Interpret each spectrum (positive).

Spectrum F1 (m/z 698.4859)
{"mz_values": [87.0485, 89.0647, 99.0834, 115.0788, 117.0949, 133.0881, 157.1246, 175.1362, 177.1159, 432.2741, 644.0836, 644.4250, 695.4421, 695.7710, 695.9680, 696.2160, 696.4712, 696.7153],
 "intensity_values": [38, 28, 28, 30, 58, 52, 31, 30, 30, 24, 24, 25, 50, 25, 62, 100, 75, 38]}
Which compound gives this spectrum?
Unknown. Observed at 9.3 min.

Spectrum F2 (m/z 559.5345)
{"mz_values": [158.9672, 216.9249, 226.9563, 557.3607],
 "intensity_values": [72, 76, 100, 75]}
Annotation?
Likely inorganic or metal-containing ion. Observed at 11.6 min.

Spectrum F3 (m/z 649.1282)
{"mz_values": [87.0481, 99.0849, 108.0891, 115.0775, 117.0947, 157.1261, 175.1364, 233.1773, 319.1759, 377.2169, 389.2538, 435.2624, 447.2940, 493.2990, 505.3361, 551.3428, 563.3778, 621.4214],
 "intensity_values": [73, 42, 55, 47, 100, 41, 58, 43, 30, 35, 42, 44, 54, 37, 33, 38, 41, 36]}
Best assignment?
Unknown. Observed at 9.8 min.

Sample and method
Species: Mus musculus
Mass spectrometer: impact
Sample: infection phase: post; extract: 50% methanol; health: healthy; method: LC-MS C18 positive ESI, maXis Impact; material: feces; treatment: uninfected control; latitude and longitude as deposited: 32.84 N, 117.26 W; time: day 10 post-infection
